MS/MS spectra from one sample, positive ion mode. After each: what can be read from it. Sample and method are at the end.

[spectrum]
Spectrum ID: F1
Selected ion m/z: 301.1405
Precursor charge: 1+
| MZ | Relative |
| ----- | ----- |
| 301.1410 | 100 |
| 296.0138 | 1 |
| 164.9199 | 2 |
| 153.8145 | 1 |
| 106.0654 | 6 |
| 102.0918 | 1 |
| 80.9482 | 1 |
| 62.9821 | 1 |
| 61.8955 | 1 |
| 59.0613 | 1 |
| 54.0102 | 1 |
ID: Best ion formula, uncertain: C16H22NaO4+. A better scan would help confirm this. It comes off at 758 s.

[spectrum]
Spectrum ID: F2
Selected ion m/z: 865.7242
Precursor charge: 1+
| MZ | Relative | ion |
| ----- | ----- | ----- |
| 865.7247 | 100 | C54H98NaO6+ (precursor) |
| 632.5850 | 1 |  |
| 623.5024 | 1 | C39H68NaO4+ |
| 609.4822 | 1 |  |
| 601.5229 | 2 | C39H69O4+ |
| 597.4860 | 1 |  |
| 585.4918 | 1 | C38H65O4+ |
| 583.4778 | 1 | C38H63O4+ |
| 575.5082 | 1 | C37H67O4+ |
| 564.5107 | 1 |  |
| 563.4990 | 5 | C34H68NaO4+ |
| 561.4828 | 1 |  |
| 289.0857 | 1 |  |
| 277.9762 | 1 |  |
| 225.2238 | 1 |  |
| 149.1331 | 1 | C11H17+ |
| 137.1330 | 1 | C10H17+ |
| 135.1173 | 3 | C10H15+ |
| 123.1173 | 2 | C9H15+ |
| 121.1017 | 2 | C9H13+ |
| 111.1169 | 1 | C8H15+ |
| 109.1015 | 5 | C8H13+ |
| 107.0859 | 1 | C8H11+ |
| 105.0697 | 1 | C8H9+ |
| 97.1017 | 2 | C7H13+ |
| 95.0858 | 9 | C7H11+ |
| 93.0705 | 3 | C7H9+ |
| 88.1125 | 1 |  |
| 85.1019 | 1 | C6H13+ |
| 83.0861 | 6 | C6H11+ |
| 81.0705 | 10 | C6H9+ |
| 79.0547 | 1 | C6H7+ |
| 74.0971 | 1 |  |
| 71.0862 | 4 | C5H11+ |
| 69.0706 | 5 | C5H9+ |
| 67.0549 | 7 | C5H7+ |
ID: Likely formula C54H98O6 ([M+Na]+, ion C54H98NaO6+). Class: Glycerolipids. (p = 0.92). It comes off at 773 s.

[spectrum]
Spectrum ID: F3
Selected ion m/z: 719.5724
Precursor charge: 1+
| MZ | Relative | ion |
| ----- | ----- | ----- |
| 719.5732 | 100 | C49H76NaO2+ (precursor) |
| 369.3539 | 2 | C27H45+ |
| 352.2335 | 4 |  |
| 351.2299 | 24 | C22H32NaO2+ |
| 202.1388 | 1 |  |
| 175.1493 | 1 | C13H19+ |
| 161.1328 | 2 | C12H17+ |
| 147.1171 | 3 | C11H15+ |
| 135.1161 | 2 |  |
| 133.1012 | 2 | C10H13+ |
| 109.1018 | 5 | C8H13+ |
| 107.0861 | 1 | C8H11+ |
| 105.0697 | 1 | C8H9+ |
| 97.1020 | 1 | C7H13+ |
| 95.0862 | 2 | C7H11+ |
| 93.0708 | 1 | C7H9+ |
| 81.0706 | 5 | C6H9+ |
| 69.0708 | 1 | C5H9+ |
| 67.0551 | 1 | C5H7+ |
| 65.9239 | 1 |  |
| 59.0500 | 2 | C3H7O+ |
ID: A weak lead: CE 22:6, C49H76O2, [M+Na]+. (p = 0.69). It comes off at 773 s.

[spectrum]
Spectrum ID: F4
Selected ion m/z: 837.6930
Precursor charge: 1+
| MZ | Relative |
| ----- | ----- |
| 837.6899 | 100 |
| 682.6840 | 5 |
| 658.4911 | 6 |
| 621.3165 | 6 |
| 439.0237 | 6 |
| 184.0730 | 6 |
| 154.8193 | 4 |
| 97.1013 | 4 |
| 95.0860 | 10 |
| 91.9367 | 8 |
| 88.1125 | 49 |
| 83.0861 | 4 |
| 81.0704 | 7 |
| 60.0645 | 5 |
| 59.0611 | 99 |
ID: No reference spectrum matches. Formula: undetermined. Fragments with one fitting formula: 95.0860 C7H11+, 88.1125 C5H14N+, 81.0704 C6H9+, 59.0611 C2H7N2+. It comes off at 759 s.

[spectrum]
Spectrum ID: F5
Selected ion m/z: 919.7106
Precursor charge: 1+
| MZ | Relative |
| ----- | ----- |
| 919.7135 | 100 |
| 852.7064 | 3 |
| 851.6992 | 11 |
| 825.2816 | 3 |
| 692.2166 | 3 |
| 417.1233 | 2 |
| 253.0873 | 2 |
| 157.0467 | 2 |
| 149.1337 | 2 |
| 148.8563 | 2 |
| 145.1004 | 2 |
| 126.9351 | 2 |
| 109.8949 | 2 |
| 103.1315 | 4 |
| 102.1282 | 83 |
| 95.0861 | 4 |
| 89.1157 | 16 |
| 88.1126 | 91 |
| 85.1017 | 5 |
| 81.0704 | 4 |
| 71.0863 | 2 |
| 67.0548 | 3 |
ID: Ion formula C57H100KO6+; adduct and structure open. This ion alone may not settle the call. Much of the strong signal is not assigned to this ion. It comes off at 770 s.

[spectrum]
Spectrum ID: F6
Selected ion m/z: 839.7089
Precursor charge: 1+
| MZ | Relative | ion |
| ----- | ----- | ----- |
| 839.7094 | 100 | C52H96NaO6+ (precursor) |
| 811.1503 | 1 |  |
| 583.4724 | 1 | C36H64NaO4+ |
| 561.4894 | 2 |  |
| 537.4889 | 1 |  |
| 484.2947 | 1 |  |
| 438.0873 | 1 |  |
| 433.0097 | 1 |  |
| 123.1172 | 5 | C9H15+ |
| 121.1015 | 2 | C9H13+ |
| 116.0254 | 1 |  |
| 109.1017 | 3 | C8H13+ |
| 97.1017 | 3 | C7H13+ |
| 95.0861 | 11 | C7H11+ |
| 93.0707 | 1 | C7H9+ |
| 88.1125 | 1 |  |
| 85.1019 | 5 | C6H13+ |
| 83.0861 | 3 | C6H11+ |
| 81.0705 | 10 | C6H9+ |
| 71.0862 | 7 | C5H11+ |
| 70.9663 | 1 |  |
| 69.0706 | 3 | C5H9+ |
| 67.0550 | 7 | C5H7+ |
| 59.0612 | 14 |  |
ID: Ion formula C52H96NaO6+; adduct and structure open. (p = 0.93). It comes off at 773 s.

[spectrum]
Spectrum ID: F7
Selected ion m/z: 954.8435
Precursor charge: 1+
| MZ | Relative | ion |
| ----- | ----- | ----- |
| 102.1281 | 81 |  |
| 88.1126 | 100 |  |
| 85.1016 | 9 | C6H13+ |
| 81.0703 | 4 | C6H9+ |
| 75.1006 | 6 |  |
| 74.0971 | 53 |  |
| 67.0549 | 2 |  |
ID: Best ion formula, uncertain: C61H112NO6+. (p = 0.77). It comes off at 760 s.

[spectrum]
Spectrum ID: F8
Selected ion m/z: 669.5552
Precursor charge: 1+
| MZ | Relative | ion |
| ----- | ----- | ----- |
| 669.5570 | 100 | C45H74NaO2+ (precursor) |
| 369.3523 | 2 |  |
| 302.2170 | 1 |  |
| 301.2137 | 15 | C18H30NaO2+ |
| 175.1483 | 1 | C13H19+ |
| 161.1321 | 3 | C12H17+ |
| 149.1324 | 1 | C11H17+ |
| 147.1172 | 3 | C11H15+ |
| 135.1169 | 2 | C10H15+ |
| 133.1018 | 1 | C10H13+ |
| 123.1169 | 1 |  |
| 121.1017 | 1 | C9H13+ |
| 119.0859 | 1 | C9H11+ |
| 109.1013 | 2 | C8H13+ |
| 107.0857 | 1 | C8H11+ |
| 105.0702 | 1 | C8H9+ |
| 97.1018 | 1 | C7H13+ |
| 95.0861 | 3 | C7H11+ |
| 93.0704 | 1 | C7H9+ |
| 83.0861 | 2 | C6H11+ |
| 81.0704 | 3 | C6H9+ |
| 71.0860 | 1 | C5H11+ |
| 69.0704 | 1 | C5H9+ |
| 59.0611 | 1 |  |
ID: A weak lead: CE 18:3, C45H74O2, [M+Na]+. (p = 0.54). It comes off at 776 s.

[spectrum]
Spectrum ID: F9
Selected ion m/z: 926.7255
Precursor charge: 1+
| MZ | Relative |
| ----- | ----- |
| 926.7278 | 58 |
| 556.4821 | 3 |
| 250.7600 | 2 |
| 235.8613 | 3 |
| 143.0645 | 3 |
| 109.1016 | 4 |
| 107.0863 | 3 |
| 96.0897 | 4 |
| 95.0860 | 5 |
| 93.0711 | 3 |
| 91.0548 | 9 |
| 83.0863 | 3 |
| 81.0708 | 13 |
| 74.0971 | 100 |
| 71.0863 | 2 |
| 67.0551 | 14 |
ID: Best ion formula, uncertain: C59H98NaO6+. What was isolated is the M+1 isotope of that ion. It comes off at 757 s.

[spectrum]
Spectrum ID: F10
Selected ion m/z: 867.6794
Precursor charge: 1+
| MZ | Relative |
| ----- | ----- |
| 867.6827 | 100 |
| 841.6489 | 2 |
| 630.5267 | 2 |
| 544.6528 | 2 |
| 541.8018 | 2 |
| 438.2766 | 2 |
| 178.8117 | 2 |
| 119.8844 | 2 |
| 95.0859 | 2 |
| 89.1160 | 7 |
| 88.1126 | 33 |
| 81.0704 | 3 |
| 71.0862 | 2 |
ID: Best ion formula, uncertain: C53H96KO6+. This ion alone may not settle the call. It comes off at 764 s.

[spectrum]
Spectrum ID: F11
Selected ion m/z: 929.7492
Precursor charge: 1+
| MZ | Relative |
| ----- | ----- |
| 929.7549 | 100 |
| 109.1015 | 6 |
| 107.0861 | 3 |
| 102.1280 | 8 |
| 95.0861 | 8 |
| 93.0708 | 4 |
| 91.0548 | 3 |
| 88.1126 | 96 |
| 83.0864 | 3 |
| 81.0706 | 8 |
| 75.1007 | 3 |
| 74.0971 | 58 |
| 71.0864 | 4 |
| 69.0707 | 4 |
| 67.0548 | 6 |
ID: Best ion formula, uncertain: C59H102NaO6+. Much of the strong signal is not assigned to this ion. It comes off at 771 s.

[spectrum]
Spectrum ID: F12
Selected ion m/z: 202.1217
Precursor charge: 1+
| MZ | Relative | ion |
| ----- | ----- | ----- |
| 202.1224 | 100 | C13H16NO+ (precursor) |
| 175.0945 | 3 |  |
| 174.0911 | 43 | C11H12NO+ loss of C2H4 |
| 173.0830 | 1 |  |
| 159.0107 | 1 |  |
| 145.0881 | 1 |  |
| 102.0916 | 2 | C5H12NO+ |
ID: Tentatively 6-ethoxy-2,4-dimethylquinoline, CCOc1ccc2nc(C)cc(C)c2c1 (C13H15NO, [M+H]+). (p = 0.66). It comes off at 770 s.
Ranked candidates for C13H15NO [M+H]+: 66% 6-ethoxy-2,4-dimethylquinoline, CCOc1ccc2nc(C)cc(C)c2c1; 34% none of these

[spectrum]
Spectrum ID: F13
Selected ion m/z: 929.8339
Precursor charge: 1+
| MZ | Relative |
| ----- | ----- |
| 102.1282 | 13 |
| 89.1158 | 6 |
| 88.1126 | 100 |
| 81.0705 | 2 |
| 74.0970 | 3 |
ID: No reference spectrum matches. Formula: undetermined. Fragments with one fitting formula: 102.1282 C6H16N+, 88.1126 C5H14N+. It comes off at 758 s.

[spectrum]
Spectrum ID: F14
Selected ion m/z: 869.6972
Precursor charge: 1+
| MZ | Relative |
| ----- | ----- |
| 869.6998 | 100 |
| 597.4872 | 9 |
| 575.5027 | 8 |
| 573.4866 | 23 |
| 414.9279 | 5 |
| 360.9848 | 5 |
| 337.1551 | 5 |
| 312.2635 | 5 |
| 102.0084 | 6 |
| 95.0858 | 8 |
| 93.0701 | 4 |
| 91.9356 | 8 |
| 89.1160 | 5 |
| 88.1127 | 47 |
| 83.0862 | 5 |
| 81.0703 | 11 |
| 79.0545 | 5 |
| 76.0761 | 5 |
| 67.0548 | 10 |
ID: Best ion formula, uncertain: C53H98KO6+. This ion alone may not settle the call. It comes off at 780 s.

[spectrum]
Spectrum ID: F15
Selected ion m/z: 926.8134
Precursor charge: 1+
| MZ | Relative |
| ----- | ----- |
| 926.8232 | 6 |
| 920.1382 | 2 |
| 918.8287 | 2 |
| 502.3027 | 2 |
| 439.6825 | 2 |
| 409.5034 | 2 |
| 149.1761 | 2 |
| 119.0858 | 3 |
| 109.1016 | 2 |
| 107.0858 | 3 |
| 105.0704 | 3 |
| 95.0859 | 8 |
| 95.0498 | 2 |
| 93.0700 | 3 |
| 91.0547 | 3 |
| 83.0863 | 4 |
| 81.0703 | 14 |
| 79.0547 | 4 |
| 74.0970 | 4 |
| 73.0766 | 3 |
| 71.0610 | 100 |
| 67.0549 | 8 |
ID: Best ion formula, uncertain: C59H106NO6+. What was isolated is the M+2 isotope of that ion. It comes off at 765 s.

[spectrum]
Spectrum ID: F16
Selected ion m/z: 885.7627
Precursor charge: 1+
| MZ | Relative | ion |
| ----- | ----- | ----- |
| 868.7382 | 13 | C55H98NO6+ loss of NH3 |
| 867.7385 | 9 |  |
| 601.5114 | 10 |  |
| 600.5065 | 34 |  |
| 599.5027 | 55 |  |
| 589.5134 | 12 | C33H69N2O6+ |
| 588.5062 | 68 |  |
| 587.5035 | 100 |  |
| 585.4874 | 3 |  |
| 263.2367 | 10 | C18H31O+ |
| 245.2263 | 6 | C18H29+ |
| 175.1483 | 6 | C13H19+ |
| 163.1486 | 7 | C12H19+ |
| 161.1325 | 6 | C12H17+ |
| 149.1322 | 13 | C11H17+ |
| 147.1169 | 6 | C11H15+ |
| 137.1326 | 8 | C10H17+ |
| 135.1167 | 15 | C10H15+ |
| 133.1009 | 11 | C10H13+ |
| 123.1171 | 20 | C9H15+ |
| 121.1014 | 20 | C9H13+ |
| 119.0859 | 7 | C9H11+ |
| 109.1015 | 36 | C8H13+ |
| 107.0860 | 22 | C8H11+ |
| 105.0704 | 9 | C8H9+ |
| 97.1019 | 17 | C7H13+ |
| 96.0893 | 9 |  |
| 95.0860 | 86 | C7H11+ |
| 93.0704 | 31 | C7H9+ |
| 91.0546 | 14 | C7H7+ |
| 83.0861 | 29 | C6H11+ |
| 82.0738 | 3 |  |
| 81.0705 | 97 | C6H9+ |
| 79.0550 | 26 | C6H7+ |
| 69.0706 | 40 | C5H9+ |
| 67.0549 | 82 | C5H7+ |
ID: Best ion formula, uncertain: C55H101N2O6+. This ion alone may not settle the call. (p = 0.73). It comes off at 757 s.

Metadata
Species: Homo sapiens
Extract: chloroform/methanol (2:1)
Material: plasma
Dataset: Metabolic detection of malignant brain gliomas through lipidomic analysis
Tags: Malignant brain gliomas, Lipidomics
Accession: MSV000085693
